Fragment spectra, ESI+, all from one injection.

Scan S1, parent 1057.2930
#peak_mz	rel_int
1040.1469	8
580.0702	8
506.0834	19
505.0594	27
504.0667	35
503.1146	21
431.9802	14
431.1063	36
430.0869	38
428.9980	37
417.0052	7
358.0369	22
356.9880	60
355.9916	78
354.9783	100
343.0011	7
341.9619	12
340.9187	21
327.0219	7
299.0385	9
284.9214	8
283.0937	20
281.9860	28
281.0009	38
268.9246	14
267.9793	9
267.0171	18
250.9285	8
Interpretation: Likely siloxane background ion. A better scan would help confirm this. Estimated probability 0.93. Retention time: 1500 s.

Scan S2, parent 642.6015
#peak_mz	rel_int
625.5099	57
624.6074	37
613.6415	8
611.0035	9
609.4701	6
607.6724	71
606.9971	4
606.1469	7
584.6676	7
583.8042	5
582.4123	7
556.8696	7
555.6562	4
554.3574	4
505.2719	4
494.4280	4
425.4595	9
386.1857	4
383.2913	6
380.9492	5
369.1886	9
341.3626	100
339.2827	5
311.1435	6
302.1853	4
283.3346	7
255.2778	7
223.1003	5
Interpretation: Best ion formula, uncertain: C39H80NO5+. Retention time: 1503 s.

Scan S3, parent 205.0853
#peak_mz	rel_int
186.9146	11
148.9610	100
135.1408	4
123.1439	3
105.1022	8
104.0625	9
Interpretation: Best ion formula, uncertain: C12H13O3+. Some main peaks are unassigned, so the spectrum may be mixed. Retention time: 1505 s.

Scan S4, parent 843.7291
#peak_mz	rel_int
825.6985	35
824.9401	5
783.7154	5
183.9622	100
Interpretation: Best ion formula, uncertain: C49H100N2O6P+. A better scan would help confirm this. Some main peaks are unassigned, so the spectrum may be mixed. Retention time: 1505 s.

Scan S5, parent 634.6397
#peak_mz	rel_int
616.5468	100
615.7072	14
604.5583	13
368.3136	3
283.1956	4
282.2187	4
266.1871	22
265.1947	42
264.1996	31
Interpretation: Best ion formula, uncertain: C42H82NO2+. The selected precursor is its M+2 isotope peak. Retention time: 1516 s.

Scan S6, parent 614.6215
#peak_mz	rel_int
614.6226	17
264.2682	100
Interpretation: Likely the lipid Cer 42:1;O2 (C42H83NO3, [M+H-2H2O]+). Estimated probability 0.88. Retention time: 1516 s.
Peak assignments: 614.6226 = C42H80NO+ (precursor) | 264.2682 = C18H34N+

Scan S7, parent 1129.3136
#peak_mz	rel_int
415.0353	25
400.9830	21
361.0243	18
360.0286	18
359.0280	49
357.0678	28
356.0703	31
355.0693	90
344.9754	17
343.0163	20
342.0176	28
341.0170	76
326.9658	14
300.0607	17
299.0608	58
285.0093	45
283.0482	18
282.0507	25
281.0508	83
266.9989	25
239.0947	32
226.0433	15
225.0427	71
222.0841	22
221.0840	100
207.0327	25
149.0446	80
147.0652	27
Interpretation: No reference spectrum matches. No formula scored well. Low-mass fragments fit 149.0446 C5H9O5+, 147.0652 C6H11O4+. Retention time: 1521 s.

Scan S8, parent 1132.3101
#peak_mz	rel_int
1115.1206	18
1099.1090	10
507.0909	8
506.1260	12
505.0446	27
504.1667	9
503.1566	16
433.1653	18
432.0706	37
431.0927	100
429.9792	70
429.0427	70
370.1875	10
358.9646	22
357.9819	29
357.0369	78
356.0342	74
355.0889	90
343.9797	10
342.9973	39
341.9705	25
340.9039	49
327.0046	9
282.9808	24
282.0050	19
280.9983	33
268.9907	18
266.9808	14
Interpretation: Likely siloxane background ion. A better scan would help confirm this. Estimated probability 0.93. Retention time: 1524 s.

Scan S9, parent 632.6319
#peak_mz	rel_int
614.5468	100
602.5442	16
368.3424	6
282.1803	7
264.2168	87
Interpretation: The ion is C42H82NO2+. A better scan would help confirm this. Some main peaks are unassigned, so the spectrum may be mixed. Retention time: 1525 s.

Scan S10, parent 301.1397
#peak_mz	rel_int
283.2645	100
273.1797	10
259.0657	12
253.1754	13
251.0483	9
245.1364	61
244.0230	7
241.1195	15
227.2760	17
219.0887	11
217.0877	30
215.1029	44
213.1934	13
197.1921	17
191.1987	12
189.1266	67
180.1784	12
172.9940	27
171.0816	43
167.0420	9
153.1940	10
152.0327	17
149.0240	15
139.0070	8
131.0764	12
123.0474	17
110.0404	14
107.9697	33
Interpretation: Best ion formula, uncertain: C16H22NaO4+. Retention time: 1526 s.

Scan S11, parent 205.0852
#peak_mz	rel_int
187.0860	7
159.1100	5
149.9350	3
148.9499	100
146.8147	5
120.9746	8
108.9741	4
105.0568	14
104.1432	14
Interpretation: Best ion formula, uncertain: C12H13O3+. A better scan would help confirm this. Some main peaks are unassigned, so the spectrum may be mixed. Retention time: 1527 s.

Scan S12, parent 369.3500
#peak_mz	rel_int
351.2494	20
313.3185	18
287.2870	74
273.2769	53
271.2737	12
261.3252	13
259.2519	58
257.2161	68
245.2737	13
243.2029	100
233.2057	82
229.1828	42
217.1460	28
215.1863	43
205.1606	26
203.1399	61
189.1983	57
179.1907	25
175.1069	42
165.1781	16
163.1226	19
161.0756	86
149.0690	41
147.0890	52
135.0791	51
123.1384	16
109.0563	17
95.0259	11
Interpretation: The ion is C27H45+. A better scan would help confirm this. Some main peaks are unassigned, so the spectrum may be mixed. Retention time: 1530 s.

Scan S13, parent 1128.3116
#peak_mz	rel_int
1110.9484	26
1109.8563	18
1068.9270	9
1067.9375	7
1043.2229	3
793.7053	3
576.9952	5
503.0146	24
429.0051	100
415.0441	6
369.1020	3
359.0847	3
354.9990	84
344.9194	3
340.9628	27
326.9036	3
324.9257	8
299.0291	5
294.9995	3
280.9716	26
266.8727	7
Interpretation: Likely siloxane background ion. A better scan would help confirm this. Estimated probability 0.93. Retention time: 1533 s.

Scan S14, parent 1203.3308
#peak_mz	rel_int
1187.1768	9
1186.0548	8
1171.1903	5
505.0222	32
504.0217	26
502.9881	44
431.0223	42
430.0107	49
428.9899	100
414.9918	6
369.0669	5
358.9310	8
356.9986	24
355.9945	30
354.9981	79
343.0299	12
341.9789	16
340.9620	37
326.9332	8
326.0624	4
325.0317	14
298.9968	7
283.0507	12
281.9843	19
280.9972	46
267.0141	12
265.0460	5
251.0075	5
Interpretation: Likely siloxane background ion. A better scan would help confirm this. Estimated probability 0.93. Retention time: 1542 s.

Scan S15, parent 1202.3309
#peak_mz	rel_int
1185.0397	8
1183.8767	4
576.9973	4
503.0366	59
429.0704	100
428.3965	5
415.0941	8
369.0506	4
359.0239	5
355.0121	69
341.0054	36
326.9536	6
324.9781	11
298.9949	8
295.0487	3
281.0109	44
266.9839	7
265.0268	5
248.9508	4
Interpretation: Likely siloxane background ion. A better scan would help confirm this. Estimated probability 0.93. Retention time: 1543 s.

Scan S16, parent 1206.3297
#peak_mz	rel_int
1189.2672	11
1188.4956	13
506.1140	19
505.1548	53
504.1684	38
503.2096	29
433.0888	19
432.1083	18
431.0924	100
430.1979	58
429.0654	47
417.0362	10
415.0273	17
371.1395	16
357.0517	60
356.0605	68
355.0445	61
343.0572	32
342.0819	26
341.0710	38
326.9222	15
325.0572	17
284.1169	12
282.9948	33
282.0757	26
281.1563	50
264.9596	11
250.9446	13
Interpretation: Likely siloxane background ion. A better scan would help confirm this. Estimated probability 0.93. Retention time: 1545 s.

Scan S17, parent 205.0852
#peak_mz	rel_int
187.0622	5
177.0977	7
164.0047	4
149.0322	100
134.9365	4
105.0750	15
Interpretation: Best ion formula, uncertain: C12H13O3+. A better scan would help confirm this. Some main peaks are unassigned, so the spectrum may be mixed. Retention time: 1548 s.

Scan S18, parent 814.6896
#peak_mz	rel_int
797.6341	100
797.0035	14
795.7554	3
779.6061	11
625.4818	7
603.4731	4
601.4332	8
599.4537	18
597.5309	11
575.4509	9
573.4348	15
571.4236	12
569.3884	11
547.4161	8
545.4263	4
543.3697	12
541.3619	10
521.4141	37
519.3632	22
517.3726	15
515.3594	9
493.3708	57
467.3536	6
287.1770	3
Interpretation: Best ion formula, uncertain: C51H92NO6+. Some main peaks are unassigned, so the spectrum may be mixed. Retention time: 1548 s.

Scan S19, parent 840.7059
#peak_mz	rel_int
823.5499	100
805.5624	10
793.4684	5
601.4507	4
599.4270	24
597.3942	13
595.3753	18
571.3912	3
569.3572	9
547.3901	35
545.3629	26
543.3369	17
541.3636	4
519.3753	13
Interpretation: The ion is C53H94NO6+. A better scan would help confirm this. Some main peaks are unassigned, so the spectrum may be mixed. Retention time: 1550 s.

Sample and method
Instrument: LTQ Velos ETD
Method: LC-MS/MS lipidomics positive mode
Run type: pooled QC
Dataset: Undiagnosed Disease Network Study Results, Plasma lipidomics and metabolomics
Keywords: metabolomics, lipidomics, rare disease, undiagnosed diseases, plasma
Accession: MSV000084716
